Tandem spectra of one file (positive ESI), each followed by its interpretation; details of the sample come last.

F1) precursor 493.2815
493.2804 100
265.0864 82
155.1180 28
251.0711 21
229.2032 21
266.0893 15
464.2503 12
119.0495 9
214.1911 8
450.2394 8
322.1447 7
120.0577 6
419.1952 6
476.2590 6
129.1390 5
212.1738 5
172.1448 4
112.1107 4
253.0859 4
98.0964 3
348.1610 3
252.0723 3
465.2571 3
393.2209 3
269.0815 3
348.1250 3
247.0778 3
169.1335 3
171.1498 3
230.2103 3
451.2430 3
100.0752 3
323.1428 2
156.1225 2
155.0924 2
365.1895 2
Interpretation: Tentatively O=C1C2c3cc(ccc3OC2c2ccc(O)cc2)C2CC(O)=NCCCN1CCCCNCCCN2 or a related isomer (C28H36N4O4, [M+H]+). Elutes at 3.6 min.
Ranked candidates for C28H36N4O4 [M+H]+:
  35% O=C1C2c3cc(ccc3OC2c2ccc(O)cc2)C2CC(O)=NCCCN1CCCCNCCCN2
  12% O=C1CC2NCCCNCCCCN(CCCN1)C(=O)C=Cc1ccc(O)c(c1)Oc1ccc2cc1
  11% O=C1CC2NCCCNCCCCN(CCCN1)C(=O)C1c3c(cccc32)OC1c1ccc(O)cc1
  6% O=C1CC2NCCCCNCCCN(CCCN1)C(=O)C1c3cc2ccc3OC1c1ccc(O)cc1
  36% other
Peaks:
  493.2804 precursor
  450.2394 C26H32N3O4+
  322.1447 C20H20NO3+
  265.0864 C17H13O3+
  253.0859 C16H13O3+
  251.0711 C16H11O3+
  229.2032 C11H25N4O+
  214.1911 C11H24N3O+
  172.1448 C8H18N3O+
  155.1180 C8H15N2O+
  129.1390 C7H17N2+
  119.0495 C8H7O+
  98.0964 C6H12N+

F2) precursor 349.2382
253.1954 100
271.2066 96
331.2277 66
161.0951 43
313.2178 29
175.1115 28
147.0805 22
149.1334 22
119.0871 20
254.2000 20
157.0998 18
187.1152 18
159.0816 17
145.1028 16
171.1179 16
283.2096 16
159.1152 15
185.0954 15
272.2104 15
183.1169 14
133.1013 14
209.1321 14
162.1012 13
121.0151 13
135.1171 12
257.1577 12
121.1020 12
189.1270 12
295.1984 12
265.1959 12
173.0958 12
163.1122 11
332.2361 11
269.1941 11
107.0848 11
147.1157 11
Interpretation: The ion is C21H33O4+. A better scan would help confirm this. Elutes at 4.8 min.
Peaks:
  331.2277 C21H31O3+
  271.2066 C19H27O+
  265.1959 C20H25+
  253.1954 C19H25+
  189.1270 C13H17O+
  185.0954 C13H13O+
  183.1169 C14H15+
  175.1115 C12H15O+
  173.0958 C12H13O+
  163.1122 C11H15O+
  149.1334 C11H17+
  147.0805 C10H11O+
  135.1171 C10H15+
  133.1013 C10H13+
  121.1020 C9H13+
  107.0848 C8H11+

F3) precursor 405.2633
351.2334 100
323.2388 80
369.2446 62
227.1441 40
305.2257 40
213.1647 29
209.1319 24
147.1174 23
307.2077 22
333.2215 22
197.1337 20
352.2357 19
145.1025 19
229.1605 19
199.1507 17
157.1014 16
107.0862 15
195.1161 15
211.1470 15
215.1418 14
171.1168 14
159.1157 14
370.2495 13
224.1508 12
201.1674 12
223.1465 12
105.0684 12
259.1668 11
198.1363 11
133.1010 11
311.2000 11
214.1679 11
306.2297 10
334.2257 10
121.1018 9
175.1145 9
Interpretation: Likely formula C24H36O5 ([M+H]+, ion C24H37O5+). Elutes at 5.2 min.

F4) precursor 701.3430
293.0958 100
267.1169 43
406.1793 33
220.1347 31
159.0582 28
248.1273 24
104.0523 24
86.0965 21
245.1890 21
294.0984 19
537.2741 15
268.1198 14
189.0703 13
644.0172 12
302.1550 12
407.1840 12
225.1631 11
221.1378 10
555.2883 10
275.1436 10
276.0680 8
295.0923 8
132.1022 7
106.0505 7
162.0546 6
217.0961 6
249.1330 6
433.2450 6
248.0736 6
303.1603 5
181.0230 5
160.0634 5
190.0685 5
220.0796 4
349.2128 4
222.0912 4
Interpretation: Small ions: 132.1022 C6H14NO2+, 86.0965 C5H12N+. Elutes at 4.0 min.

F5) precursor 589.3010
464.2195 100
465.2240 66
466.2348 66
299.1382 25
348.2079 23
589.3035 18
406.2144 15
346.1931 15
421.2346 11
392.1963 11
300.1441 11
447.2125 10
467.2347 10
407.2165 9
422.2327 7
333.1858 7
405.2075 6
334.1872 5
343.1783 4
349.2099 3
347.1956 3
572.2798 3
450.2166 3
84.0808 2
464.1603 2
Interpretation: Likely formula C33H40N4O6 ([M+H]+, ion C33H41N4O6+). Elutes at 5.1 min.
Ranked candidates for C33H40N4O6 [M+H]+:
  13% CC=C1C(=CC2=NC(=Cc3[nH]c(CC4NC(=O)C(CC)=C4C)c(C)c3CCC(=O)O)C(CCC(=O)O)=C2C)NC(=O)C1C (in silico)
  87% other
Peaks:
  589.3035 precursor
  464.2195 C28H32O6+•
  422.2327 C26H32NO4+
  407.2165 C21H31N2O6+
  392.1963 C23H26N3O3+
  348.2079 C22H26N3O+
  346.1931 C24H26O2+•
  333.1858 C23H25O2+
  299.1382 C17H19N2O3+

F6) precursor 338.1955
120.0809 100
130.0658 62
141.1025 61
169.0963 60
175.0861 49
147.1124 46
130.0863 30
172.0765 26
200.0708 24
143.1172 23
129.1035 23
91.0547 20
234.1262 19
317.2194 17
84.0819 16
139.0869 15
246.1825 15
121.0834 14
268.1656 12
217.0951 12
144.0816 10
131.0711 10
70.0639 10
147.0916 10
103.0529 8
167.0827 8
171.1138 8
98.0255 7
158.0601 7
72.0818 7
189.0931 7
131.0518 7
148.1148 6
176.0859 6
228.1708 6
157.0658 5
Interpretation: Small ions: 147.1124 C6H15N2O2+, 147.0916 C9H11N2+, 141.1025 C7H13N2O+, 139.0869 C7H11N2O+, 130.0863 C6H12NO2+, 120.0809 C8H10N+, 91.0547 C7H7+. Elutes at 3.4 min.

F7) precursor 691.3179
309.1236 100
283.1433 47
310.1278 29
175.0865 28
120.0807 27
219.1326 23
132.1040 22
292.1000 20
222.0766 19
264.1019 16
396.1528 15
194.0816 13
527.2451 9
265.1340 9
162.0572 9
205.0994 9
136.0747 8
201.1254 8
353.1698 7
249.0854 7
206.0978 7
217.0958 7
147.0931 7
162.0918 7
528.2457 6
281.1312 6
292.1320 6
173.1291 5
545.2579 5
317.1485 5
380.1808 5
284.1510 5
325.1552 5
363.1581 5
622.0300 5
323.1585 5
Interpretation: Ion formula probably C33H47N4O12+. Elutes at 3.7 min.
Peaks:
  396.1528 C18H24N2O8+•
  380.1808 C18H26N3O6+
  353.1698 C17H25N2O6+
  325.1552 C19H21N2O3+
  309.1236 C18H17N2O3+
  292.1000 C21H12N2+•
  283.1433 C17H19N2O2+
  265.1340 C17H17N2O+
  264.1019 C17H14NO2+
  222.0766 C11H12NO4+
  194.0816 C10H12NO3+
  175.0865 C10H11N2O+
  173.1291 C8H17N2O2+
  162.0918 C10H12NO+
  120.0807 C8H10N+

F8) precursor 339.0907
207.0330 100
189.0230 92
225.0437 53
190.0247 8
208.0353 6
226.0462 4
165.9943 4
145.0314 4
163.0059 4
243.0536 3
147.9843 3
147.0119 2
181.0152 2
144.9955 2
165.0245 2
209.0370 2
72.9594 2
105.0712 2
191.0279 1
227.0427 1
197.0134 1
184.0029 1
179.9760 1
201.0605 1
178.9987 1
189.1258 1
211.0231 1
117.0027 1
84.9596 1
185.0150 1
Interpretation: Likely siloxane background ion. Elutes at 4.5 min.

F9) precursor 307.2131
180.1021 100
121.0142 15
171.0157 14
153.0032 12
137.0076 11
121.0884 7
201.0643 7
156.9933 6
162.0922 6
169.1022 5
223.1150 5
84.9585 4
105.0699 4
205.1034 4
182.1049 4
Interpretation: Candidate ion formulas, none certain: C16H27N4O2+ 0.15. Elutes at 4.7 min.

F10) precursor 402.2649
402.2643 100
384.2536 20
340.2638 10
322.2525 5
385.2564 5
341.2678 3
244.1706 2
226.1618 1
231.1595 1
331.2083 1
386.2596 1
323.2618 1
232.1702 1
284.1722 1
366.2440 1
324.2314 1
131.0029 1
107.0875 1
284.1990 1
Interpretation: Likely formula C24H35NO4 ([M+H]+, ion C24H36NO4+). Elutes at 4.0 min.
Peaks:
  402.2643 precursor
  384.2536 C24H34NO3+
  340.2638 C23H34NO+
  322.2525 C23H32N+
  244.1706 C16H22NO+
  231.1595 C12H23O4+

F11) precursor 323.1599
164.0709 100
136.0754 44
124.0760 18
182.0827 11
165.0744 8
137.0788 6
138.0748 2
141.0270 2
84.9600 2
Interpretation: Ion formula probably C16H23N2O5+. Elutes at 3.8 min.
Peaks:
  164.0709 C9H10NO2+
  136.0754 C8H10NO+
  124.0760 C7H10NO+

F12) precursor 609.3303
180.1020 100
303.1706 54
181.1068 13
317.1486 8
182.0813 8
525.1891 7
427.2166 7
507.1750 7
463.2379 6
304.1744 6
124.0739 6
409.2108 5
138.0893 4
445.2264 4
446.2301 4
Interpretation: Likely formula C33H44N4O7 ([M+H]+, ion C33H45N4O7+). Likely class: Tetrapyrroles and derivatives. Elutes at 5.0 min.
Ranked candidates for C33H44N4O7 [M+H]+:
  30% CCC1=C(C)C(Cc2[nH]c(Cc3[nH]c(CC4NC(=O)C(C)=C4CCO)c(C)c3CCC(=O)O)c(CCC(=O)O)c2C)NC1=O
  4% CC=C1C(=O)NC(Cc2[nH]c(Cc3[nH]c(=CC4NC(=O)C(C)C4CC)c(=CO)c3CCC(=O)O)c(CCC(=O)O)c2C)C1C
  4% CCC1C(=O)NC(Cc2[nH]c(Cc3[nH]c(C=C4NC(=O)C(C)C4CC)c(C)c3CCC(=O)O)c(CCC(=O)O)c2C)C1=CO
  62% other
Peaks:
  463.2379 C31H31N2O2+
  445.2264 C31H29N2O+
  303.1706 C17H23N2O3+
  182.0813 C9H12NO3+
  180.1020 C10H14NO2+

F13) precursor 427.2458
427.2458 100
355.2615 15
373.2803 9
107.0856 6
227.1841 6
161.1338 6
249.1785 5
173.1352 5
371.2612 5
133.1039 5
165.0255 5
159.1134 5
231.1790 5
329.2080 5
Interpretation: Ion formula probably C24H36NaO5+. A better scan would help confirm this. Elutes at 5.1 min.

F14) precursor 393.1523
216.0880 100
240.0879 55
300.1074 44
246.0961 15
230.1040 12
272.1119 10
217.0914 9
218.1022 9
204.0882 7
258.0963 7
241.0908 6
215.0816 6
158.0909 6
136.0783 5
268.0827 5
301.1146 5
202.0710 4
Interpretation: Tentatively COC(=O)NC(C(=O)OC)C(O)Cc1c(C)nc2n(C)c3nc[nH]c3c(=O)n12 (C16H20N6O6, [M+H]+). Likely class: Carboxylic acids and derivatives. Elutes at 3.5 min.
Ranked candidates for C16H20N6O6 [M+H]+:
  65% COC(=O)NC(C(=O)OC)C(O)Cc1c(C)nc2n(C)c3nc[nH]c3c(=O)n12
  3% COC(=O)NC(CC(O)c1c(C)nc2n(C)c3nc[nH]c3c(=O)n12)C(=O)OC (in silico)
  32% other
Peaks:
  301.1146 C11H17N4O6+
  300.1074 C11H16N4O6+•
  268.0827 C13H10N5O2+
  258.0963 C11H16NO6+
  246.0961 C8H14N4O5+•
  240.0879 C12H10N5O+
  230.1040 C11H12N5O+
  218.1022 C9H16NO5+
  216.0880 C10H10N5O+
  215.0816 C12H11N2O2+
  204.0882 C9H10N5O+

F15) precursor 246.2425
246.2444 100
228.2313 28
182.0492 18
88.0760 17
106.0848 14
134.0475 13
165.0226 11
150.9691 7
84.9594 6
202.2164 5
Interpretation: Precursor loses H2O to 228.2313. Small ions: 88.0760 C4H10NO+. Elutes at 5.0 min.

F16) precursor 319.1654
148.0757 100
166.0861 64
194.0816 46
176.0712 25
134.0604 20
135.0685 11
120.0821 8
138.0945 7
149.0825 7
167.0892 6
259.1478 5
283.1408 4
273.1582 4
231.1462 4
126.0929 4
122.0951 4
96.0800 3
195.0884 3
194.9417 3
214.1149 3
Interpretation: Likely formula C17H22N2O4 ([M+H]+, ion C17H23N2O4+). Elutes at 4.4 min.
Peaks:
  194.0816 C10H12NO3+
  176.0712 C10H10NO2+
  166.0861 C9H12NO2+
  148.0757 C9H10NO+
  135.0685 C8H9NO+•
  134.0604 C8H8NO+

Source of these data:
Source: Acinonyx jubatus
Mass spectrometer: maXis
Sample metadata: material: feces; treatment: diet change to new meat diet; health: healthy; time: Day 3; method: C18 positive ESI maXis
Dataset: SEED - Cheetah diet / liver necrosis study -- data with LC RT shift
